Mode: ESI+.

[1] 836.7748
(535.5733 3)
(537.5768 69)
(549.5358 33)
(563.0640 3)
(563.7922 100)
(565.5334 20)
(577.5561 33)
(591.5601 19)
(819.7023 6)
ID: Tentative composition C52H102NO6+. Observed at 28.0 min.

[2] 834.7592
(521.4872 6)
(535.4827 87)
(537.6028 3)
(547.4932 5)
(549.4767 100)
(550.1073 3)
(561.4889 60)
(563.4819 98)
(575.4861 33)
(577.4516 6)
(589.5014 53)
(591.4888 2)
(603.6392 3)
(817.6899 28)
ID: The ion is C52H100NO6+. Observed at 27.6 min.

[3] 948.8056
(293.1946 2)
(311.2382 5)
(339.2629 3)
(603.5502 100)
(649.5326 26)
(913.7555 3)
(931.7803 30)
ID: Tentative composition C61H106NO6+. This scan alone may not settle the call. Observed at 27.5 min.

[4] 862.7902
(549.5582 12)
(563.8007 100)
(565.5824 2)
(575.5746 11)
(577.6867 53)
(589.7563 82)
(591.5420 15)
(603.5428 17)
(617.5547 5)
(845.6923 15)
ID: Tentative composition C54H104NO6+. Observed at 28.0 min.

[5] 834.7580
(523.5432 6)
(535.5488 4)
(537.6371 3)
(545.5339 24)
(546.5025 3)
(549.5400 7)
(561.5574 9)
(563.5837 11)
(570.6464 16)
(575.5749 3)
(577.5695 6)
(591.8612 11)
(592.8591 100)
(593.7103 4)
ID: Tentative composition C52H100NO6+. Some main peaks are unassigned, so the spectrum may be mixed. Observed at 27.7 min.

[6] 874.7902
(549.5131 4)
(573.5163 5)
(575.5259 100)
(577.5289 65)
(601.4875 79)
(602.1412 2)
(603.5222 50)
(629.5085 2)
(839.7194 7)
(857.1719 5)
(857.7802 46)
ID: C55H104NO6+; most likely C55H100O6 as [M+NH4]+. No structure assigned. Observed at 27.9 min.

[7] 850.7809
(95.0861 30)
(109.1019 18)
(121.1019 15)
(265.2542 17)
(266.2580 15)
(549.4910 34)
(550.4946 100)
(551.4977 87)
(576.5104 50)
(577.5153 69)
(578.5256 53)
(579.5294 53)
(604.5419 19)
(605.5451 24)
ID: The ion is C53H102NO6+. The selected precursor is its M+2 isotope peak. Observed at 27.8 min.

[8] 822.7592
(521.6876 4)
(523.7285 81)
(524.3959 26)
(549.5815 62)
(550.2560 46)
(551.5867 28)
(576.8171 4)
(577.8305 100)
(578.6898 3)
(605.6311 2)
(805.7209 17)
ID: Tentative composition C51H100NO6+. Observed at 27.8 min.

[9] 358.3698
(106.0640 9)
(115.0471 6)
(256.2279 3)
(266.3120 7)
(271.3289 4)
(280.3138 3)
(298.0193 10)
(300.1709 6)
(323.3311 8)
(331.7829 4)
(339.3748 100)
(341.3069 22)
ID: The ion is C22H48NO2+. Observed at 28.0 min.

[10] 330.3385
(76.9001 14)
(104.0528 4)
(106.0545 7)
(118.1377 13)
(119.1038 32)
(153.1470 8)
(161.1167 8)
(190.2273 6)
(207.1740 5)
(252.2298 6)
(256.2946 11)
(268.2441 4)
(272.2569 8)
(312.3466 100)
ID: Tentative composition C20H44NO2+. Some main peaks are unassigned, so the spectrum may be mixed. Observed at 27.9 min.

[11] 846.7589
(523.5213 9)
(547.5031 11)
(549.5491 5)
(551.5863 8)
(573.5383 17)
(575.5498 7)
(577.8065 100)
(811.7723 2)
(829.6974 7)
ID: Tentative composition C53H100NO6+. Some main peaks are unassigned, so the spectrum may be mixed. Observed at 27.7 min.

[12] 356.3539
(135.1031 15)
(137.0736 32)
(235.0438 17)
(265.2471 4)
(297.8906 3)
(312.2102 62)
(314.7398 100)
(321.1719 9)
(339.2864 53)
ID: Tentative composition C22H46NO2+. Some main peaks are unassigned, so the spectrum may be mixed. Observed at 27.5 min.

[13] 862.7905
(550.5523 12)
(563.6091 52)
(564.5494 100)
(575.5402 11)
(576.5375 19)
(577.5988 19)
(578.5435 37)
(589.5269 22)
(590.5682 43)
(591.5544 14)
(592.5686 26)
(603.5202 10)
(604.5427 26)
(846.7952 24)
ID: The ion is C54H104NO6+. Observed at 28.0 min.

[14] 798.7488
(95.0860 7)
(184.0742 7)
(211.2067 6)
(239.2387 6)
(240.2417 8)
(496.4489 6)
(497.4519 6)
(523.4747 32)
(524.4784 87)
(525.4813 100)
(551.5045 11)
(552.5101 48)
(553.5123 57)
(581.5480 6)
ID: Tentative composition C49H98NO6+. The selected precursor is its M+2 isotope peak. Observed at 27.9 min.

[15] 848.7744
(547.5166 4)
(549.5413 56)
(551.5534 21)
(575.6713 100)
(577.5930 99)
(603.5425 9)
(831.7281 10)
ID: Tentative composition C53H102NO6+. Observed at 27.9 min.

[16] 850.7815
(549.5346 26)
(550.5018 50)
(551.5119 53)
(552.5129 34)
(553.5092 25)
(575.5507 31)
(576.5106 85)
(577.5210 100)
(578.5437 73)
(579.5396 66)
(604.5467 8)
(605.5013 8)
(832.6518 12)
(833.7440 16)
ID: The ion is C53H102NO6+. The selected precursor is its M+2 isotope peak. Observed at 27.9 min.

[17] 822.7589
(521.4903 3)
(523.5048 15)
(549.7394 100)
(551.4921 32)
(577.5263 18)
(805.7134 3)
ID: The ion is C51H100NO6+. Observed at 27.9 min.

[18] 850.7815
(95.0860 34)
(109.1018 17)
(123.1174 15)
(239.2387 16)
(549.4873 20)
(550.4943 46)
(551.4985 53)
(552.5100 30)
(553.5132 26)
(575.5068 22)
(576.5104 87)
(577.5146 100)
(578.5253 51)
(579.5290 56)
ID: The ion is C53H102NO6+. The selected precursor is its M+2 isotope peak. Observed at 27.9 min.

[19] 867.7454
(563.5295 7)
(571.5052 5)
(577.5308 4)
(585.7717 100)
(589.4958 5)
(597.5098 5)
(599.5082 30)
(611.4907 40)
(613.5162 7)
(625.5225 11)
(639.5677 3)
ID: The ion is C54H100NaO6+. This scan alone may not settle the call. Some main peaks are unassigned, so the spectrum may be mixed. Observed at 28.0 min.

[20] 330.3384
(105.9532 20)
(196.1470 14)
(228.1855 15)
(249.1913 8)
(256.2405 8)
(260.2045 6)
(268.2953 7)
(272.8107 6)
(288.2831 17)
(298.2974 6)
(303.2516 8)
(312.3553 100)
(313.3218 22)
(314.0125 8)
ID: Tentative composition C20H44NO2+. Some main peaks are unassigned, so the spectrum may be mixed. Observed at 27.6 min.

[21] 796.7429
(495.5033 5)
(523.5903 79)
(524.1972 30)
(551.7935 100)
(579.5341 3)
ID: Tentative composition C49H98NO6+. This scan alone may not settle the call. Some main peaks are unassigned, so the spectrum may be mixed. Observed at 27.8 min.

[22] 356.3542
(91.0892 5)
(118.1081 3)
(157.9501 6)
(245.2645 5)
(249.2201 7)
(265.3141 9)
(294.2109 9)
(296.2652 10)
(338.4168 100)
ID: The ion is C22H46NO2+. Some main peaks are unassigned, so the spectrum may be mixed. Observed at 27.9 min.

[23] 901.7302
(95.0860 1) C7H11+
(109.1018 1) C8H13+
(239.2383 2) C16H31O+
(351.2312 6) C22H32NaO2+
(551.5065 11) C35H67O4+
(573.4883 8) C35H66NaO4+
(595.4740 1)
(617.4578 1) C39H62NaO4+
(623.5067 9)
(645.4888 21) C41H66NaO4+
(651.5349 1)
(673.5212 2) C43H70NaO4+
(901.7303 100) precursor
ID: Tentative composition C57H98NaO6+. Observed at 27.6 min.

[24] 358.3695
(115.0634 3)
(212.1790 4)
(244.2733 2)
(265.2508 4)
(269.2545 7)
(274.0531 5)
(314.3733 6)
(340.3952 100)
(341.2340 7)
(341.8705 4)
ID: Tentative composition C22H48NO2+. Observed at 27.7 min.

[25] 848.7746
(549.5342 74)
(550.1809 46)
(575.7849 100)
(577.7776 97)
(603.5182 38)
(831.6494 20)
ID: Tentative composition C53H102NO6+. This scan alone may not settle the call. Some main peaks are unassigned, so the spectrum may be mixed. Observed at 27.8 min.

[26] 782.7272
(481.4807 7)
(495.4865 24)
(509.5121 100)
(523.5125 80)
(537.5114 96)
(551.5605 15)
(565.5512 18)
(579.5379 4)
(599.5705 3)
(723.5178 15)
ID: The ion is C48H96NO6+. Observed at 27.6 min.

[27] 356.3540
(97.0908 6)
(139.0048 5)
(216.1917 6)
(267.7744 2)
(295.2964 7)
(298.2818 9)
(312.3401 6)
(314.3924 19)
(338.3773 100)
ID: The ion is C22H46NO2+. Some main peaks are unassigned, so the spectrum may be mixed. Observed at 27.6 min.

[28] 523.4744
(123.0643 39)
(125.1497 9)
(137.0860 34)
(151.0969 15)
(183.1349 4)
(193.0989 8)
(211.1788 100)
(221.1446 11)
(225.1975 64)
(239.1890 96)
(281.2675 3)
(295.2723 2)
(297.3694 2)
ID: The ion is C33H63O4+. This scan alone may not settle the call. Some main peaks are unassigned, so the spectrum may be mixed. Observed at 27.8 min.

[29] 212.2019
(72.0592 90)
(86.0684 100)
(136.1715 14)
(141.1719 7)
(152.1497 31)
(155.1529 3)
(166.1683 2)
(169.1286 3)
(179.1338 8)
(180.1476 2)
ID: Tentative composition C13H26NO+. This scan alone may not settle the call. Some main peaks are unassigned, so the spectrum may be mixed. Observed at 27.4 min.

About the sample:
Source: Homo sapiens
MS platform: LTQ Orbitrap Velos
Sample metadata: treatment: viral protein S plasmid; material: cells; time: 48 h; strain: HEK293T
Study: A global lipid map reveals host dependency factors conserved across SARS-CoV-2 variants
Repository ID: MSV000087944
